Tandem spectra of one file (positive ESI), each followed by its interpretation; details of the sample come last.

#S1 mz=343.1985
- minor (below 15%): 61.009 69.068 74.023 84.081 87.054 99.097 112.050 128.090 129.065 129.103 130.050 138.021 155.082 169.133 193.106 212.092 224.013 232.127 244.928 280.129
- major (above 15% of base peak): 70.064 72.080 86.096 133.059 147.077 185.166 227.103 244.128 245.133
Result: Ion formula C15H27N4O5+; adduct and structure open. A better scan would help confirm this. Retention 215 s.

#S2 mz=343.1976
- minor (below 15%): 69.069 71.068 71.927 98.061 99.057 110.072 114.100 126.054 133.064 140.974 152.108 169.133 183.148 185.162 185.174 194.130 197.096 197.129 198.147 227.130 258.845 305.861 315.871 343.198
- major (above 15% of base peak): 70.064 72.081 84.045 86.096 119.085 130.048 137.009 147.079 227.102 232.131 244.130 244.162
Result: Ion formula C15H27N4O5+; adduct and structure open. Likely class: Carboxylic acids and derivatives. Estimated probability 1.00. Retention 216 s.
Annotated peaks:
- 69.069 C5H9+
- 72.081 C4H10N+
- 84.045 C4H6NO+
- 86.096 C5H12N+
- 110.072 C5H8N3+
- 119.085 C9H11+
- 126.054 C6H8NO2+
- 133.064 C9H9O+
- 137.009 C4HN4O2+
- 147.079 C8H9N3+•
- 169.133 C9H17N2O+ loss of C6H10N2O4
- 197.129 C10H17N2O2+ loss of C5H10N2O3
- 227.102 C10H15N2O4+ loss of C5H12N2O
- 227.130 C13H15N4+ loss of C2H12O5
- 244.130 C10H18N3O4+ loss of C5H9NO
- 343.198 precursor

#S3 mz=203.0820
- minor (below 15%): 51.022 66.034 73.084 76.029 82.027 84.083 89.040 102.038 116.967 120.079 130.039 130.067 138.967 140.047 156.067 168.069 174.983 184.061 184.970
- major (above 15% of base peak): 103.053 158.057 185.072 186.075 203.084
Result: [M+H]+ of C11H10N2O2; best candidate, uncertain: Vasicinone, O=c1c2ccccc2nc2n1CCC2O. Retention 218 s.

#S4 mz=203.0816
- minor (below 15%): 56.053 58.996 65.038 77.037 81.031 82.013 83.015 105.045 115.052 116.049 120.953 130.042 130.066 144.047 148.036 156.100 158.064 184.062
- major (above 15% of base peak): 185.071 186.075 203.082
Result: [M+H]+ of C11H10N2O2; best candidate, uncertain: Vasicinone, O=c1c2ccccc2nc2n1CCC2O. A better scan would help confirm this. Estimated probability 0.57. Retention 218 s.
Chance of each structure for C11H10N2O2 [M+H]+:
- 0.57 Vasicinone, O=c1c2ccccc2nc2n1CCC2O
- 0.43 none of these
Annotated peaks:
- 65.038 C5H5+ loss of C6H6N2O2
- 105.045 C6H5N2+ loss of C5H6O2
- 116.049 C8H6N+ loss of C3H5NO2
- 130.066 C9H8N+ loss of C2H3NO2
- 185.071 C11H9N2O+ loss of H2O
- 203.082 precursor

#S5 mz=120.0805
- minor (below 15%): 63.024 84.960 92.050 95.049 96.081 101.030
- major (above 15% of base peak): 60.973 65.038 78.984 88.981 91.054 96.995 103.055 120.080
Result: Ion formula C8H10N+; adduct and structure open. A better scan would help confirm this. Some main peaks are unassigned, so the spectrum may be mixed. Retention 218 s.

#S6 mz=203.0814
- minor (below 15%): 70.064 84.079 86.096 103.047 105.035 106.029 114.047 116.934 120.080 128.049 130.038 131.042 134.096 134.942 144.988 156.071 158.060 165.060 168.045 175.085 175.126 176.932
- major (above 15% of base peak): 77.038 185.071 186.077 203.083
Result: [M+H]+ of C11H10N2O2; best candidate, uncertain: Vasicinone, O=c1c2ccccc2nc2n1CCC2O. Likely class: Diazanaphthalenes. Estimated probability 0.61. Retention 219 s.
Chance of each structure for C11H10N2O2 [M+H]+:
- 0.61 Vasicinone, O=c1c2ccccc2nc2n1CCC2O
- 0.39 none of these
Annotated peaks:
- 77.038 C6H5+ loss of C5H6N2O2
- 106.029 C6H4NO+ loss of C5H7NO
- 128.049 C9H6N+ loss of C2H5NO2
- 158.060 C10H8NO+ loss of CH3NO
- 168.045 C11H6NO+ loss of H2O + NH3
- 185.071 C11H9N2O+ loss of H2O
- 203.083 precursor

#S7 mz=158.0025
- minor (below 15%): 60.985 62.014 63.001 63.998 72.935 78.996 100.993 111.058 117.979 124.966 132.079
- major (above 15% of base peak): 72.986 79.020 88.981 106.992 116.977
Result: Reads as inorganic or metal-containing ion. Estimated probability 0.80. Retention 219 s.

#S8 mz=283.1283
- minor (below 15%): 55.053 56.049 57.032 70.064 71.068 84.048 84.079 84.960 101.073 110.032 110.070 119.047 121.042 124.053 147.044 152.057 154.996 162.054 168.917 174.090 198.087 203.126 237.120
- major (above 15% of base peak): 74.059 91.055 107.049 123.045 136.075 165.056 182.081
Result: Ion formula C13H19N2O5+; adduct and structure open. A better scan would help confirm this. Retention 219 s.

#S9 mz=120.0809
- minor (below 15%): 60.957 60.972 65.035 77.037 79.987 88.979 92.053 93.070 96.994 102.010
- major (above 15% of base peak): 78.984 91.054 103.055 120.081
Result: Ion formula C8H10N+; adduct and structure open. A better scan would help confirm this. Some main peaks are unassigned, so the spectrum may be mixed. Retention 220 s.

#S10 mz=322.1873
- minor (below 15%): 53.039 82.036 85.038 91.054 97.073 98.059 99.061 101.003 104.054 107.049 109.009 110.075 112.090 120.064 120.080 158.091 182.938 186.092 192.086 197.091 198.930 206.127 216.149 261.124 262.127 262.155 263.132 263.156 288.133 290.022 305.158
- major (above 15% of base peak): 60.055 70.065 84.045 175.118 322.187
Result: Likely formula C15H23N5O3 ([M+H]+, ion C15H24N5O3+). Estimated probability 0.78. Retention 220 s.
Annotated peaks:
- 53.039 C4H5+
- 70.065 C4H8N+
- 84.045 C4H6NO+
- 91.054 C7H7+
- 107.049 C7H7O+
- 120.080 C8H10N+
- 175.118 C6H15N4O2+ loss of C9H9NO
- 197.091 C7H11N5O2+•
- 261.124 C14H17N2O3+ loss of CH7N3
- 262.155 C14H20N3O2+ loss of CH4N2O
- 322.187 precursor

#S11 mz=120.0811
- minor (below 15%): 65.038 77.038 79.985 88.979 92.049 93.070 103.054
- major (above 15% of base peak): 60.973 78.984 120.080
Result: Ion formula C8H10N+; adduct and structure open. A better scan would help confirm this. Some main peaks are unassigned, so the spectrum may be mixed. Retention 220 s.

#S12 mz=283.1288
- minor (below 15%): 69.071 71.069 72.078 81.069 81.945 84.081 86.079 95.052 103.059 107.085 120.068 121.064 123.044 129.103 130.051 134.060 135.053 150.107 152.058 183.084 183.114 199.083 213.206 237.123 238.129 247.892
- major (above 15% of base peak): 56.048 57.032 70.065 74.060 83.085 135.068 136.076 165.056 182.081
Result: [M+H]+ of C13H18N2O5; a weak lead is Thr-Tyr, CC(O)C(N)C(=O)NC(Cc1ccc(O)cc1)C(=O)O or something close to it. Likely class: Carboxylic acids and derivatives. Estimated probability 0.68. Retention 220 s.
Chance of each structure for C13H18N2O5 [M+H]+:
- 0.68 Thr-Tyr, CC(O)C(N)C(=O)NC(Cc1ccc(O)cc1)C(=O)O
- 0.32 none of these
Annotated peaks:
- 70.065 C4H8N+
- 74.060 C3H8NO+
- 81.069 C6H9+
- 83.085 C6H11+
- 84.081 C5H10N+ loss of C8H9NO5
- 107.085 C8H11+ loss of C5H8N2O5
- 121.064 C8H9O+ loss of C5H10N2O4
- 123.044 C7H7O2+ loss of C6H12N2O3
- 129.103 C6H13N2O+ loss of C7H6O4
- 134.060 C8H8NO+ loss of C5H11NO4
- 135.068 C8H9NO+•
- 136.076 C8H10NO+ loss of C5H9NO4
- 152.058 C7H8N2O2+•
- 182.081 C9H12NO3+ loss of C4H7NO2
- 183.114 C9H15N2O2+ loss of C4H4O3
- 237.123 C12H17N2O3+ loss of CH2O2

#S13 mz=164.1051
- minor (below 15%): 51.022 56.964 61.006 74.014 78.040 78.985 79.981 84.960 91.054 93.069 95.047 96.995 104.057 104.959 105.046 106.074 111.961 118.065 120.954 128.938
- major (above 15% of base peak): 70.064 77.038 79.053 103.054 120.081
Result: By mass alone: 120.081 C8H10N+, 118.065 C8H8N+, 103.054 C8H7+, 91.054 C7H7+, 77.038 C6H5+, 51.022 C4H3+. Retention 220 s.

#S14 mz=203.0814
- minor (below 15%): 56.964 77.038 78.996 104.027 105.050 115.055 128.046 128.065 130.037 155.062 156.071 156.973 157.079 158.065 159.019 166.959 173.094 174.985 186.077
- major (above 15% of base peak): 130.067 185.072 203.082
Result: [M+H]+ of C11H10N2O2; best candidate, uncertain: Vasicinone, O=c1c2ccccc2nc2n1CCC2O. A better scan would help confirm this. Estimated probability 0.57. Retention 221 s.
Chance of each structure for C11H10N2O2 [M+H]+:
- 0.57 Vasicinone, O=c1c2ccccc2nc2n1CCC2O
- 0.43 none of these
Annotated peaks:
- 77.038 C6H5+ loss of C5H6N2O2
- 115.055 C9H7+ loss of C2H4N2O2
- 185.072 C11H9N2O+ loss of H2O
- 203.082 precursor

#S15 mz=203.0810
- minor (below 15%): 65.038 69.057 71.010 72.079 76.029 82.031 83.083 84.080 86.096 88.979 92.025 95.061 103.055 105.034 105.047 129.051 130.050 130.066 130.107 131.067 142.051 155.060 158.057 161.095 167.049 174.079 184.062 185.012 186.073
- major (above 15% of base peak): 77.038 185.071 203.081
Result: [M+H]+ of C11H10N2O2; best candidate, uncertain: Vasicinone, O=c1c2ccccc2nc2n1CCC2O. Estimated probability 0.61. Retention 221 s.
Chance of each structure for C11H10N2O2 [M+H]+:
- 0.61 Vasicinone, O=c1c2ccccc2nc2n1CCC2O
- 0.39 none of these
Annotated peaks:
- 77.038 C6H5+ loss of C5H6N2O2
- 95.061 C5H7N2+ loss of C6H4O2
- 103.055 C8H7+ loss of C3H4N2O2
- 105.034 C7H5O+ loss of C4H6N2O
- 155.060 C10H7N2+ loss of CH4O2
- 185.071 C11H9N2O+ loss of H2O
- 203.081 precursor

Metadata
Organism or sample type: Pseudomonas aeruginosa
MS platform: timsTOF Pro
Study design: Clinical Pseudomonas aeruginosa isolates were grown in LB medium under standard conditions and their cell-pellet metabolomes profiled by untargeted LC-MS. Strains were grouped by virulence (Galleria mellonella model) and biofilm phenotype to find metabolites that distinguish virulent from avirulent strains.
Strain: isolate F1959
Material: bacterial cell pellet
Method: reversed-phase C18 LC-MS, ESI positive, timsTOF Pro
Medium: LB medium
Extract: methanol
Time: grown to OD600 about 2
Project: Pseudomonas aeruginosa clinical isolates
